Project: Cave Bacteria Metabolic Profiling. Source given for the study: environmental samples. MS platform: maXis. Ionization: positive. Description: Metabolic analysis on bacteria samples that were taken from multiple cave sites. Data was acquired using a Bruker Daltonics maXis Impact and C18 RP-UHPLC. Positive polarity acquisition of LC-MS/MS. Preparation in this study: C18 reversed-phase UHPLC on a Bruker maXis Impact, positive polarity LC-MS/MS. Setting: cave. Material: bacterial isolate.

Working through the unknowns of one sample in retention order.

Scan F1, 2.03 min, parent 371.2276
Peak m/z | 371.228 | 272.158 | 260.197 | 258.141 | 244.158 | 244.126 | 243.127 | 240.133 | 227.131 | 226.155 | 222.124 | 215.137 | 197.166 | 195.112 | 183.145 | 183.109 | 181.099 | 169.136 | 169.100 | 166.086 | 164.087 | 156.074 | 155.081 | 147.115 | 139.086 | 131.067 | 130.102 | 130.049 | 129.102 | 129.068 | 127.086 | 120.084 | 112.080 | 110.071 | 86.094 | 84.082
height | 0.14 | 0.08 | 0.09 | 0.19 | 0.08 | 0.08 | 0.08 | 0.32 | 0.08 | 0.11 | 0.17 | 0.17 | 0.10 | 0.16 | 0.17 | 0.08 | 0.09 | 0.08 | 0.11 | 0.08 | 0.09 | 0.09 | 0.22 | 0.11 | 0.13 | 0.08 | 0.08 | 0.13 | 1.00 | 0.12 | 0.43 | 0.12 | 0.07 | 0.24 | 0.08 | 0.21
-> Tentative composition C17H31N4O5+. The call may need more than this one scan. Confidence 0.54.
Assigned peaks: m/z 84.082 C5H10N+; m/z 110.071 C5H8N3+; m/z 127.086 C6H11N2O+; m/z 129.068 C10H9+; m/z 129.102 C6H13N2O+; m/z 130.049 C5H8NO3+; m/z 139.086 C7H11N2O+; m/z 147.115 C11H15+; m/z 155.081 C7H11N2O2+; m/z 166.086 C9H12NO2+; m/z 169.100 C13H13+; m/z 181.099 C9H13N2O2+ (C8H18N2O3 lost); m/z 183.109 C4H15N4O4+ (C13H16O lost); m/z 195.112 C10H15N2O2+ (C7H16N2O3 lost); m/z 197.166 C11H21N2O+ (C6H10N2O4 lost); m/z 222.124 C11H16N3O2+ (C6H15NO3 lost); m/z 226.155 C11H20N3O2+ (C6H11NO3 lost); m/z 240.133 C11H18N3O3+ (C6H13NO2 lost); m/z 260.197 C12H26N3O3+ (C5H5NO2 lost); m/z 272.158 C12H22N3O4+ (C5H9NO lost); m/z 371.228 C17H31N4O5+ precursor

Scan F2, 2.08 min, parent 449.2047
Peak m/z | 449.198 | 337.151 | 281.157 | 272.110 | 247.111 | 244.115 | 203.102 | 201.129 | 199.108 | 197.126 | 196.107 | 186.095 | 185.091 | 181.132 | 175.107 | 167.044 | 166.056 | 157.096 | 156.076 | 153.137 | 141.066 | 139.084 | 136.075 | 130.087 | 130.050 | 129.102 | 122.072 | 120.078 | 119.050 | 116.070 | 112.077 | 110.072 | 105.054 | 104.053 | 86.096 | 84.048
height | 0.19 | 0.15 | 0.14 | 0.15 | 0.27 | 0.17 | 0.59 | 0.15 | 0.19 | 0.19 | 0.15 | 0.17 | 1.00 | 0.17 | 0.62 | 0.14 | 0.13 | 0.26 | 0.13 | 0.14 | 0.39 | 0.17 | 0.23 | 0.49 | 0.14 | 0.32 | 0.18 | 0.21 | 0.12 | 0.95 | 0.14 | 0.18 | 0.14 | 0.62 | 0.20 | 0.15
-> [M+H]+ of C18H32N4O7S; a weak lead is CSCCC(NC(=O)C(NC(=O)C(N)C(C)O)C(C)O)C(=O)N1CCCC1C(=O)O or something close to it. Confidence 0.52.
Assigned peaks: m/z 86.096 C5H12N+; m/z 104.053 C4H10NS+; m/z 110.072 C5H8N3+; m/z 112.077 C6H10NO+; m/z 116.070 C5H10NO2+; m/z 119.050 C8H7O+; m/z 120.078 C3H10N3O2+; m/z 122.072 C6H8N3+; m/z 129.102 C6H13N2O+; m/z 130.050 C5H8NO3+; m/z 130.087 C6H12NO2+; m/z 136.075 C8H10NO+; m/z 141.066 C6H9N2O2+; m/z 153.137 C9H17N2+; m/z 156.076 C6H10N3O2+; m/z 157.096 C7H13N2O2+; m/z 167.044 C7H7N2O3+; m/z 175.107 C7H15N2O3+; m/z 181.132 C10H17N2O+; m/z 185.091 C8H13N2O3+; m/z 196.107 C9H14N3O2+; m/z 197.126 C5H17N4O4+; m/z 199.108 C9H15N2O3+; m/z 203.102 C8H15N2O4+; m/z 247.111 C10H19N2O3S+
Possible structures for C18H32N4O7S [M+H]+ (probability): CSCCC(NC(=O)C(NC(=O)C(N)C(C)O)C(C)O)C(=O)N1CCCC1C(=O)O (0.52); not listed (0.48)

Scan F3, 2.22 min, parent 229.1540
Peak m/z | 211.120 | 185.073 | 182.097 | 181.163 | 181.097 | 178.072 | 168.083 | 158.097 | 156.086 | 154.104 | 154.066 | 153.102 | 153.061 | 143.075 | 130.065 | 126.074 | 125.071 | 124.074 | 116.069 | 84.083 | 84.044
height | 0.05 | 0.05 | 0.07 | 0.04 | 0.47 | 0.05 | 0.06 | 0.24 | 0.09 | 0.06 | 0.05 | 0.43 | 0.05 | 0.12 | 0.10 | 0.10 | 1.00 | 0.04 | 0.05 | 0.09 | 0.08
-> Tentative composition C11H21N2O3+. May be an in-source fragment. Confidence 0.78.
Assigned peaks: m/z 84.044 C4H6NO+ (C7H15NO2 lost); m/z 124.074 C7H10NO+ (C4H11NO2 lost); m/z 125.071 C6H9N2O+ (C5H12O2 lost); m/z 130.065 C9H8N+ (C2H13NO3 lost); m/z 153.102 C8H13N2O+ (C3H8O2 lost); m/z 158.097 C11H12N+ (H9NO3 lost); m/z 181.097 C9H13N2O2+ (C2H8O lost)

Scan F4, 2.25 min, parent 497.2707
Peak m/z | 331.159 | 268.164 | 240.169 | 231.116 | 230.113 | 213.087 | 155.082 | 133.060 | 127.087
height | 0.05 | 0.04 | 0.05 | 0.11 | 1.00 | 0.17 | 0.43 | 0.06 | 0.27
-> [M+H]+ of C22H36N6O7; a weak lead is CCC(C)C(NC(=O)C1CCCN1C(=O)CN)C(=O)N1CCCC1C(=O)NC(CC(N)=O)C(=O)O or something close to it. Confidence 0.52.
Assigned peaks: m/z 127.087 C6H11N2O+; m/z 133.060 C4H9N2O3+; m/z 155.082 C7H11N2O2+; m/z 230.113 C9H16N3O4+; m/z 331.159 C13H23N4O6+ (C9H14N2O lost)
Possible structures for C22H36N6O7 [M+H]+ (probability): CCC(C)C(NC(=O)C1CCCN1C(=O)CN)C(=O)N1CCCC1C(=O)NC(CC(N)=O)C(=O)O (0.30); CC(C)CC(NC(=O)C1CCCN1C(=O)CN)C(=O)N1CCCC1C(=O)NC(CC(N)=O)C(=O)O (in silico) (0.10); not listed (0.60)

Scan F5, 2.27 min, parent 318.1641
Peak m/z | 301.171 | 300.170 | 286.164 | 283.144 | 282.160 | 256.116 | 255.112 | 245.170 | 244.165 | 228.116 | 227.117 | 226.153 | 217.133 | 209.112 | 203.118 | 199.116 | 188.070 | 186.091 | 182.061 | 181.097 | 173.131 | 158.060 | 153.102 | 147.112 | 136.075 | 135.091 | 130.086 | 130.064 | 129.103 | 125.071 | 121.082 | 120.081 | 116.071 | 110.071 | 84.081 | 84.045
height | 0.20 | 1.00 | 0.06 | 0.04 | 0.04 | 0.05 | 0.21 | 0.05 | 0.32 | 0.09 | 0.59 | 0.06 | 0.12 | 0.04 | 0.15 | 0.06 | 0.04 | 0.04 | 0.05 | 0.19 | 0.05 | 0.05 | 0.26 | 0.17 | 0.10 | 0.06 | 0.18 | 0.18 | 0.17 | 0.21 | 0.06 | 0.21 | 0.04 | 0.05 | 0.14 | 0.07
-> Tentative composition C13H24N3O6+. A better scan would help confirm this. Confidence 0.60.
Assigned peaks: m/z 84.045 C4H6NO+; m/z 84.081 C5H10N+; m/z 110.071 C5H8N3+; m/z 116.071 C5H10NO2+; m/z 120.081 C8H10N+ (C5H14N2O6 lost); m/z 125.071 C6H9N2O+ (C7H15NO5 lost); m/z 129.103 C6H13N2O+ (C7H11NO5 lost); m/z 130.064 C9H8N+ (C4H16N2O6 lost); m/z 130.086 C6H12NO2+ (C7H12N2O4 lost); m/z 135.091 C8H11N2+ (C5H13NO6 lost); m/z 136.075 C8H10NO+ (C5H14N2O5 lost); m/z 147.112 C6H15N2O2+ (C7H9NO4 lost); m/z 153.102 C8H13N2O+ (C5H11NO5 lost); m/z 158.060 C10H8NO+ (C3H16N2O5 lost); m/z 173.131 C8H17N2O2+ (C5H7NO4 lost); m/z 181.097 C9H13N2O2+ (C4H11NO4 lost); m/z 186.091 C12H12NO+ (CH12N2O5 lost); m/z 188.070 C11H10NO2+ (C2H14N2O4 lost); m/z 203.118 C12H15N2O+ (CH9NO5 lost); m/z 209.112 C7H17N2O5+ (C6H7NO lost); m/z 226.153 C11H20N3O2+ (C2H4O4 lost); m/z 244.165 C11H22N3O3+ (C2H2O3 lost)

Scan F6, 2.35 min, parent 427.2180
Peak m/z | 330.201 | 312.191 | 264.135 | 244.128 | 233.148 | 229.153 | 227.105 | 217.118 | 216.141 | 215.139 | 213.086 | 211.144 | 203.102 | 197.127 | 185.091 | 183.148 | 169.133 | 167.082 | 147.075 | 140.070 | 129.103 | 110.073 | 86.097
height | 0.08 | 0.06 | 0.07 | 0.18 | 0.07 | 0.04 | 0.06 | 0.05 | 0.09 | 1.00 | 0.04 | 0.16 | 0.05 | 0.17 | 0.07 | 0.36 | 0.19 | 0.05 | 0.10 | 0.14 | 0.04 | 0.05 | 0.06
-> Tentative composition C19H31N4O7+. Confidence 0.82.
Assigned peaks: m/z 86.097 C5H12N+; m/z 129.103 C6H13N2O+; m/z 140.070 C7H10NO2+; m/z 147.075 C5H11N2O3+; m/z 167.082 C8H11N2O2+; m/z 169.133 C9H17N2O+; m/z 183.148 C10H19N2O+; m/z 185.091 C8H13N2O3+; m/z 197.127 C10H17N2O2+; m/z 203.102 C8H15N2O4+; m/z 211.144 C11H19N2O2+; m/z 213.086 C9H13N2O4+; m/z 215.139 C10H19N2O3+; m/z 217.118 C9H17N2O4+; m/z 229.153 C11H21N2O3+ (C8H10N2O4 lost); m/z 233.148 C10H21N2O4+ (C9H10N2O3 lost); m/z 244.128 C10H18N3O4+ (C9H13NO3 lost); m/z 264.135 C13H18N3O3+ (C6H13NO4 lost); m/z 312.191 C15H26N3O4+ (C4H5NO3 lost); m/z 330.201 C15H28N3O5+ (C4H3NO2 lost)

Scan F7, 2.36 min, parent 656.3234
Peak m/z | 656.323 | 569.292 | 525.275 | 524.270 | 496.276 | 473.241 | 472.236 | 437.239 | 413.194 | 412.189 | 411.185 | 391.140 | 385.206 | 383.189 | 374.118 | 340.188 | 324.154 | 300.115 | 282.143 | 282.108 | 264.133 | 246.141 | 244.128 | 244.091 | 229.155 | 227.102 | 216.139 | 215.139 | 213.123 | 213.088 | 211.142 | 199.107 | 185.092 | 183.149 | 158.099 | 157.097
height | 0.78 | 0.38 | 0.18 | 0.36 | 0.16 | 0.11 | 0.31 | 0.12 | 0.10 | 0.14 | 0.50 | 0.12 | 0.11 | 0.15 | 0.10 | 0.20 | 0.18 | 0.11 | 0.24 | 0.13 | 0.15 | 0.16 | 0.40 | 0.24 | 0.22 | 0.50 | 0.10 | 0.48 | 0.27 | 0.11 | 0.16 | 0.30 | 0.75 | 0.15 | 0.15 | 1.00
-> [M+H]+ of C28H45N7O11; a weak lead is CCC(C)C(NC(=O)C(CCC(=O)O)NC(=O)C1CCCN1C(=O)C1CCCN1C(=O)C(N)CO)C(=O)NC(CC(N)=O)C(=O)O or something close to it. Confidence 0.50.
Assigned peaks: m/z 157.097 C7H13N2O2+; m/z 183.149 C10H19N2O+; m/z 185.092 C8H13N2O3+; m/z 199.107 C9H15N2O3+; m/z 213.123 C10H17N2O3+; m/z 215.139 C10H19N2O3+; m/z 229.155 C11H21N2O3+; m/z 569.292 C25H41N6O9+ (C3H5NO2 lost); m/z 656.323 C28H46N7O11+ precursor
Possible structures for C28H45N7O11 [M+H]+ (probability): CCC(C)C(NC(=O)C(CCC(=O)O)NC(=O)C1CCCN1C(=O)C1CCCN1C(=O)C(N)CO)C(=O)NC(CC(N)=O)C(=O)O (0.28); not listed (0.72)

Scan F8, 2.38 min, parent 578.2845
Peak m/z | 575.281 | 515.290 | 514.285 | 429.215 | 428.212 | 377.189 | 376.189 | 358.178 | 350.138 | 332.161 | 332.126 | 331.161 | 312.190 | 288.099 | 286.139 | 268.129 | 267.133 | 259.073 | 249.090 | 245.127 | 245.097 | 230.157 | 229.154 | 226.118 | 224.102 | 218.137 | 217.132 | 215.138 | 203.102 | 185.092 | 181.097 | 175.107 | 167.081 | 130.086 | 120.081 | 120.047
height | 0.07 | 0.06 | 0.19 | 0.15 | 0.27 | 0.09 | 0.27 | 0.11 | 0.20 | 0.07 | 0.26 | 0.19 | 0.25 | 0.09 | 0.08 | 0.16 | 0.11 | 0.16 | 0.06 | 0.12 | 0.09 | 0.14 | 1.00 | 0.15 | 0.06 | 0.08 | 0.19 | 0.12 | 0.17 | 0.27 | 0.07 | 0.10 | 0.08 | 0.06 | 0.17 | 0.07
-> Ion C24H44N5O9S+, likely [M+H]+ of C24H43N5O9S; structure open. Confidence 0.86.
Assigned peaks: m/z 120.047 C4H10NOS+; m/z 120.081 C8H10N+; m/z 130.086 C6H12NO2+; m/z 167.081 C8H11N2O2+; m/z 175.107 C7H15N2O3+; m/z 181.097 C9H13N2O2+; m/z 185.092 C8H13N2O3+; m/z 203.102 C8H15N2O4+; m/z 226.118 C10H16N3O3+; m/z 229.154 C11H21N2O3+; m/z 268.129 C12H18N3O4+

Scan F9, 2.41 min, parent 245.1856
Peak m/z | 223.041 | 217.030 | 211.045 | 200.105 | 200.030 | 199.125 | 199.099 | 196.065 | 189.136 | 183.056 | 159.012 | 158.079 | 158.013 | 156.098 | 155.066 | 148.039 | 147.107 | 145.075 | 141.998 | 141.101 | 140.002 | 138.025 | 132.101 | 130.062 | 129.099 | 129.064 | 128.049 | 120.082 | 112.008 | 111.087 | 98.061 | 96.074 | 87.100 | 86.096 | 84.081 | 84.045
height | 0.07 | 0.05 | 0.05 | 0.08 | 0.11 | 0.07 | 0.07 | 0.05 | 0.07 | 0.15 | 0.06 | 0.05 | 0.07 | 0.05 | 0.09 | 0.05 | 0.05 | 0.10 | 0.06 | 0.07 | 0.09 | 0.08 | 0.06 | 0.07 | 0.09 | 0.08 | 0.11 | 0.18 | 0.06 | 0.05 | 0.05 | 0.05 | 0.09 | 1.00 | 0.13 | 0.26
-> Tentative composition C12H25N2O3+. Confidence 0.75.
Assigned peaks: m/z 84.045 C4H6NO+ (C8H19NO2 lost); m/z 84.081 C5H10N+ (C7H15NO3 lost); m/z 86.096 C5H12N+ (C7H13NO3 lost); m/z 98.061 C5H8NO+ (C7H17NO2 lost); m/z 120.082 C8H10N+ (C4H15NO3 lost); m/z 129.064 C5H9N2O2+ (C7H16O lost); m/z 132.101 C6H14NO2+ (C6H11NO lost); m/z 141.101 C7H13N2O+ (C5H12O2 lost)

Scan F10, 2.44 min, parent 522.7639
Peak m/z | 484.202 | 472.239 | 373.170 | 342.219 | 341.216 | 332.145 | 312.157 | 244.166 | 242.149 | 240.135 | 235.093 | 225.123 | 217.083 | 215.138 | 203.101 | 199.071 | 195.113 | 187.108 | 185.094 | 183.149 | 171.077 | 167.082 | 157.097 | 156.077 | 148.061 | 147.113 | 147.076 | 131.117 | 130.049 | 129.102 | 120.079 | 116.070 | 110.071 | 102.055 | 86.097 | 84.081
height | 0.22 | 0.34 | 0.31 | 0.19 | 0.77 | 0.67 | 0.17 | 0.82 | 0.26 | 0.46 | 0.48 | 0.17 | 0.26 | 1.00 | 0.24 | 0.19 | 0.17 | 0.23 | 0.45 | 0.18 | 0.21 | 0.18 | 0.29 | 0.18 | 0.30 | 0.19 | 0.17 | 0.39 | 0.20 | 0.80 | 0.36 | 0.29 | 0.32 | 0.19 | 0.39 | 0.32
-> By mass alone: 116.070 C5H10NO2+, 102.055 C4H8NO2+, 86.097 C5H12N+, 84.081 C5H10N+. No confident formula. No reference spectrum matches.

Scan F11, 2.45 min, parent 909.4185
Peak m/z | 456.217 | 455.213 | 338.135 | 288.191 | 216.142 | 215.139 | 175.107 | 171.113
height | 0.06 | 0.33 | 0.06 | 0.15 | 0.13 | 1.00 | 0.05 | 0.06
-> Tentative composition C40H61N8O16+. Confidence 0.80.
Assigned peaks: m/z 171.113 C8H15N2O2+; m/z 175.107 C7H15N2O3+; m/z 215.139 C10H19N2O3+
Possible structures for C20H30N4O8 [2M+H]+ (probability): CC(C)C(NC(=O)C1CCCN1C(=O)C(CCC(=O)O)NC(=O)C1CCC(=O)N1)C(=O)O (in silico) (0.16); not listed (0.84)

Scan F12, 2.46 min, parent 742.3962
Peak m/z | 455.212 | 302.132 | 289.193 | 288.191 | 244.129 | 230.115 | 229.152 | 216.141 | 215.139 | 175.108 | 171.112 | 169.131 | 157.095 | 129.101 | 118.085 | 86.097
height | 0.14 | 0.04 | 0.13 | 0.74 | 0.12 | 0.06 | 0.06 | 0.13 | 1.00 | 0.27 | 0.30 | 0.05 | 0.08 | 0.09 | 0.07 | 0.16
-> By mass alone: 118.085 C5H12NO2+, 86.097 C5H12N+. No confident formula. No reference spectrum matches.

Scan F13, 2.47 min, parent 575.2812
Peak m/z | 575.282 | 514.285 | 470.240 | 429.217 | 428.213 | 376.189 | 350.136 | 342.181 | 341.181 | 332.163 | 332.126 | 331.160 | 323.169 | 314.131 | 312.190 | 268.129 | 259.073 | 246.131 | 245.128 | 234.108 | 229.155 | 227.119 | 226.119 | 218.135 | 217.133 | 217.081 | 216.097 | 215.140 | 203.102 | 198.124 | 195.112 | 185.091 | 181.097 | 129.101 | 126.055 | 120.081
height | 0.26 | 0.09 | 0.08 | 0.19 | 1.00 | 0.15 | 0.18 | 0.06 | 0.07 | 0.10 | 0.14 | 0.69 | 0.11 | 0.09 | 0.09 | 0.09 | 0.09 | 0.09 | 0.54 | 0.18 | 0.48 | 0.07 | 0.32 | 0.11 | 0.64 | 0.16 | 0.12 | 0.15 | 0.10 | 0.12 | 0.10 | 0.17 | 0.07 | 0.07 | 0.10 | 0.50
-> [M+H]+ of C27H38N6O8; probably NC(=O)CCC(NC(=O)C1CCCN1C(=O)C1CCCN1C(=O)C(N)Cc1ccccc1)C(=O)NC(CO)C(=O)O or a near isomer. Confidence 0.74.
Assigned peaks: m/z 120.081 C8H10N+; m/z 126.055 C6H8NO2+; m/z 181.097 C9H13N2O2+; m/z 195.112 C10H15N2O2+; m/z 198.124 C9H16N3O2+; m/z 215.140 C10H19N2O3+; m/z 216.097 C8H14N3O4+; m/z 217.133 C13H17N2O+; m/z 226.119 C10H16N3O3+; m/z 227.119 C14H15N2O+; m/z 229.155 C11H21N2O3+; m/z 234.108 C8H16N3O5+; m/z 245.128 C14H17N2O2+; m/z 332.126 C16H18N3O5+; m/z 470.240 C24H32N5O5+ (C3H7NO3 lost); m/z 575.282 C27H39N6O8+ precursor
Possible structures for C27H38N6O8 [M+H]+ (probability): NC(=O)CCC(NC(=O)C1CCCN1C(=O)C1CCCN1C(=O)C(N)Cc1ccccc1)C(=O)NC(CO)C(=O)O (0.74); not listed (0.26)

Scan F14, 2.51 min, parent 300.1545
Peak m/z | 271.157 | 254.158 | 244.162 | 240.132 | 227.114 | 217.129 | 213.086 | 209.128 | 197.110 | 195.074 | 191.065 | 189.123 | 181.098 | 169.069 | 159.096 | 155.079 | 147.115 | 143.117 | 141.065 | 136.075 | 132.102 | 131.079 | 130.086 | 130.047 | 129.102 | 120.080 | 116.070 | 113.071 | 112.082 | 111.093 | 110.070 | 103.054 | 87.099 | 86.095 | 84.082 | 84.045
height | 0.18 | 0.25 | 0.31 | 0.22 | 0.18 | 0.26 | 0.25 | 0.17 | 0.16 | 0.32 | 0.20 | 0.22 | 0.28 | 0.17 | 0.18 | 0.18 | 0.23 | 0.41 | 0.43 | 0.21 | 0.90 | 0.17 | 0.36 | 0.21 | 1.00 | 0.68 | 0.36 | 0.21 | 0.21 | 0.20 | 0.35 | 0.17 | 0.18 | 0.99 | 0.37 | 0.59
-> Precursor loses C2H4O2 to 240.132. By mass alone: 116.070 C5H10NO2+, 111.093 C6H11N2+, 86.095 C5H12N+, 84.082 C5H10N+. Tentative formulas, best first: C12H19N7NaO+ (score 0.44, explains 87%); C13H22N3O5+ (score 0.34, explains 88%). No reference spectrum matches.

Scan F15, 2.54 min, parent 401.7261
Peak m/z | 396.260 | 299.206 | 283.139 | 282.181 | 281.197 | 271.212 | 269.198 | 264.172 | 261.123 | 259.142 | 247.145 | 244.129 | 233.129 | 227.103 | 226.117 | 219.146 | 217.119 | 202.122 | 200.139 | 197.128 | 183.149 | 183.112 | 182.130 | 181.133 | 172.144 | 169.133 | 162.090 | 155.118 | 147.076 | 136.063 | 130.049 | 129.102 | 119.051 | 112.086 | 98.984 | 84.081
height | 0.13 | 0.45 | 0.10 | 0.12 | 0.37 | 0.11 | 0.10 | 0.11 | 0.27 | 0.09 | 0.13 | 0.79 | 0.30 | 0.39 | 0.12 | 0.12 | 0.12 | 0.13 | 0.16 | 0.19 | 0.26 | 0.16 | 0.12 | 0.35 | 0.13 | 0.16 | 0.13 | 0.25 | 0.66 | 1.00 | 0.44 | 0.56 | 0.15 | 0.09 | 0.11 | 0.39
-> By mass alone: 84.081 C5H10N+. No confident formula. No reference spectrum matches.

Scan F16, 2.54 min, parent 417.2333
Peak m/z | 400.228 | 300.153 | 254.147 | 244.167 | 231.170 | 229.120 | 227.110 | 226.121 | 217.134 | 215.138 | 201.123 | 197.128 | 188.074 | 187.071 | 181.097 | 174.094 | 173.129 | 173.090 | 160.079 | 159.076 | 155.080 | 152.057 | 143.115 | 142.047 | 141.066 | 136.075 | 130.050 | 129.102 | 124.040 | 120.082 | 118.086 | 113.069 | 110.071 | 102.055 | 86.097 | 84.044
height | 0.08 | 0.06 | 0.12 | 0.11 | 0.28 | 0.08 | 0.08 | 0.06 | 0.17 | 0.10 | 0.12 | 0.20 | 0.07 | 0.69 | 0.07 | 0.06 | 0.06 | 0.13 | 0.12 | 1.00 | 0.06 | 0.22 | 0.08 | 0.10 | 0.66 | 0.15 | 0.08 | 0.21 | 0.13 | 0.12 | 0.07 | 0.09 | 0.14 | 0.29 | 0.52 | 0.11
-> Ion C18H33N4O7+, likely [M+H]+ of C18H32N4O7; structure open. Confidence 0.84.
Assigned peaks: m/z 84.044 C4H6NO+; m/z 86.097 C5H12N+; m/z 102.055 C4H8NO2+; m/z 110.071 C5H8N3+; m/z 118.086 C5H12NO2+; m/z 120.082 C8H10N+; m/z 124.040 C6H6NO2+; m/z 129.102 C6H13N2O+; m/z 130.050 C5H8NO3+; m/z 136.075 C8H10NO+; m/z 141.066 C6H9N2O2+; m/z 152.057 C4H10NO5+; m/z 155.080 C7H11N2O2+; m/z 159.076 C6H11N2O3+; m/z 173.090 C7H13N2O3+; m/z 173.129 C8H17N2O2+; m/z 181.097 C9H13N2O2+; m/z 187.071 C7H11N2O4+; m/z 197.128 C10H17N2O2+; m/z 201.123 C9H17N2O3+; m/z 215.138 C10H19N2O3+; m/z 217.134 C13H17N2O+; m/z 227.110 C8H19O7+ (C10H14N4 lost); m/z 231.170 C11H23N2O3+ (C7H10N2O4 lost); m/z 244.167 C11H22N3O3+ (C7H11NO4 lost); m/z 300.153 C13H22N3O5+ (C5H11NO2 lost)
